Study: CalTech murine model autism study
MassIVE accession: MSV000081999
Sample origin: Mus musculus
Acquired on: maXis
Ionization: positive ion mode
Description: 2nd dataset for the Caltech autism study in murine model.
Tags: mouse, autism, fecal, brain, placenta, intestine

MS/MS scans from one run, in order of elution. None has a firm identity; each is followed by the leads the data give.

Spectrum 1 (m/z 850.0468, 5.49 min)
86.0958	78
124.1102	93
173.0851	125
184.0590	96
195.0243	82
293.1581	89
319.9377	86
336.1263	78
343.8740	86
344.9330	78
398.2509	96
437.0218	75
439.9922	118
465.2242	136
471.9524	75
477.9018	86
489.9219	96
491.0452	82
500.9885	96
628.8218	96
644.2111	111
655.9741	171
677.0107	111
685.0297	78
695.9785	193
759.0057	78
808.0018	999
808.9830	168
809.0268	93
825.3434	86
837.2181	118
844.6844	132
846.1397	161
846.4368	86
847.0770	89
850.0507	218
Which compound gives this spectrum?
Precursor loses C3H6 to 808.0018. Low-mass fragments fit 86.0958 C5H12N+.

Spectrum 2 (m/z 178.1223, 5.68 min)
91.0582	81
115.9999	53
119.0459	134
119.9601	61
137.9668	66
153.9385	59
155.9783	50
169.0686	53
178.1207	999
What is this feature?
The ion is C11H16NO+.

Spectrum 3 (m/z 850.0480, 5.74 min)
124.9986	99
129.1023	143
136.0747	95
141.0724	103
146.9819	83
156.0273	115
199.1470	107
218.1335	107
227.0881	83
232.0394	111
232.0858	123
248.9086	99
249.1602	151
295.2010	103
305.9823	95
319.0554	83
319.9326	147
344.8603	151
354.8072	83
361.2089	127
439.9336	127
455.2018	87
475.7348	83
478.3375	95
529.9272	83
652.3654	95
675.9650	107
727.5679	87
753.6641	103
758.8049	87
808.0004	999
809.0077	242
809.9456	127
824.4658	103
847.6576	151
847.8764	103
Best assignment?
Precursor loses C3H6 to 808.0004. Low-mass fragments fit 129.1023 C6H13N2O+.

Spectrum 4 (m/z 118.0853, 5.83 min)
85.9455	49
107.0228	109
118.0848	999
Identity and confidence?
Ion formula probably C5H12NO2+. This scan alone may not settle the call.

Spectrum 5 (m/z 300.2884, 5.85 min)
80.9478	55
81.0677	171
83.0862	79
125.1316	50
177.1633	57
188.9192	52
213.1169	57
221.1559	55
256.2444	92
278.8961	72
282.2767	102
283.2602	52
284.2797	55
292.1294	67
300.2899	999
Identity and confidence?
The ion is C18H38NO2+.

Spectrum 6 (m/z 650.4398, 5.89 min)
124.9994	51	C2H6O4P+
184.0740	999	C12H10NO+
185.0750	99
650.4341	455	C33H65NO9P+ (precursor)
Which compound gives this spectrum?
Tentatively the lipid PC 25:1;O (C33H64NO9P, [M+H]+). This scan alone may not settle the call.

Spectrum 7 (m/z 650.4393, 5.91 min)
126.9988	51
184.0718	999	C5H15NO4P+
185.0741	87
268.1642	56
290.1890	61	C21H24N+
291.0850	44	C15H15O6+
351.2376	46
414.2191	59
424.7974	41
427.2823	78	C20H44O7P+
431.3411	42
478.8413	41
484.7639	49
487.9538	48
494.9797	42
497.0778	49
532.3043	42
540.5590	51
557.5897	41
566.7819	41
603.9111	51
606.8901	41
610.8754	42
644.1999	44
650.4406	829	C33H65NO9P+ (precursor)
Best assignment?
Probably PC 25:1;O, C33H64NO9P, as [M+H]+.

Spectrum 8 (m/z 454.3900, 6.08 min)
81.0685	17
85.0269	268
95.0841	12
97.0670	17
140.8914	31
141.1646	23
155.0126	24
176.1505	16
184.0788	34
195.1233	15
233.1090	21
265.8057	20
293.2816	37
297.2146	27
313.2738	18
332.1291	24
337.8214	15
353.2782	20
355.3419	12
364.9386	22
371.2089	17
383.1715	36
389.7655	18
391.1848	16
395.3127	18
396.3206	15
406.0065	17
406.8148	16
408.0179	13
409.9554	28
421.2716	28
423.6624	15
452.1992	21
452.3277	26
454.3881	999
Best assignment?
Ion formula probably C27H52NO4+.

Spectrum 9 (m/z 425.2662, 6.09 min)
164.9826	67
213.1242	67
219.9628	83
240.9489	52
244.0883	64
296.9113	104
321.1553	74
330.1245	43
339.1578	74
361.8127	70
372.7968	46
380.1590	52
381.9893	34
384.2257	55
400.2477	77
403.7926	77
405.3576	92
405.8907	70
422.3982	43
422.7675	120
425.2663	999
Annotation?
Ion formula probably C27H37O4+. This scan alone may not settle the call.

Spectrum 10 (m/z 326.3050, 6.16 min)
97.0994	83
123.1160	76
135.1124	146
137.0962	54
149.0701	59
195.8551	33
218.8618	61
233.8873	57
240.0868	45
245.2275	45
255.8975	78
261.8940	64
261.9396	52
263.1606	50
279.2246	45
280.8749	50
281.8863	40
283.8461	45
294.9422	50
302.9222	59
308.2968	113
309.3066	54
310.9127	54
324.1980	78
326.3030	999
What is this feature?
The ion is C20H40NO2+.

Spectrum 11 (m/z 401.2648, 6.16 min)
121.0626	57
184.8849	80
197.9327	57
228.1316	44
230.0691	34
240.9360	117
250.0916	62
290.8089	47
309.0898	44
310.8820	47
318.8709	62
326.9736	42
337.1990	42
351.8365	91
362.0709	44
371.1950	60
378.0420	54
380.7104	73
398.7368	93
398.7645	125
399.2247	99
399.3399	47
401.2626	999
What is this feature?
The ion is C23H38NaO4+. Another ion of the same compound would help confirm this.

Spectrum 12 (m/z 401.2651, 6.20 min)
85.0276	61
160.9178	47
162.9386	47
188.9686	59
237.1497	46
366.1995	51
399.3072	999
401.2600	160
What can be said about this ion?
The ion is C23H38NaO4+. Another ion of the same compound would help confirm this. Much of the strong signal is not assigned to this ion.

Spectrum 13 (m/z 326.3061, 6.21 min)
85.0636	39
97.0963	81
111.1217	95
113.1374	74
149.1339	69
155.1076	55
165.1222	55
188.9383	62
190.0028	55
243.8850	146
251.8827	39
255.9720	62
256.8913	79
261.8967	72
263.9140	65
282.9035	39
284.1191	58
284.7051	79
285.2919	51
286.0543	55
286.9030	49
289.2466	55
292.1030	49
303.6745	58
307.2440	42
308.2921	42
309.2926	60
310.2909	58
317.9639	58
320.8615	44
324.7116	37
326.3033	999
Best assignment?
Ion formula probably C20H40NO2+.

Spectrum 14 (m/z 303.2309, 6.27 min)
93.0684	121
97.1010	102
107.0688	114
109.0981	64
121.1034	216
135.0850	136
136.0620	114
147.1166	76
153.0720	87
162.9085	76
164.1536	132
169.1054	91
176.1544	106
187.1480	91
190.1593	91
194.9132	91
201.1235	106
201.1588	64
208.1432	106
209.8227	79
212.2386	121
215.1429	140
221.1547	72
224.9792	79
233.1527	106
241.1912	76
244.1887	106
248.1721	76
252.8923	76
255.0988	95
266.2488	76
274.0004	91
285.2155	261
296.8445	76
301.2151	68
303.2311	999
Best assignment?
Ion formula probably C20H31O2+.

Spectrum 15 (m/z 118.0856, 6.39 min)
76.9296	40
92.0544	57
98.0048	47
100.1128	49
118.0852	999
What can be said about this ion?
Ion formula probably C5H12NO2+.

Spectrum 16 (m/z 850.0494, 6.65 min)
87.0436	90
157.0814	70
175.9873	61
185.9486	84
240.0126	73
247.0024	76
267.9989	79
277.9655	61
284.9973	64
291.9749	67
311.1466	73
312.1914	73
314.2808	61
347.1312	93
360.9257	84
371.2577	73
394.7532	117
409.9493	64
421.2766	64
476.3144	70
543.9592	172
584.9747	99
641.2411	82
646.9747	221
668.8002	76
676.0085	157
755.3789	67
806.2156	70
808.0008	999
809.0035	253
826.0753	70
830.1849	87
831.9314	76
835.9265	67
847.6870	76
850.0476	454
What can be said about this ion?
Precursor loses C3H6 to 808.0008. Low-mass fragments fit 87.0436 C4H7O2+.
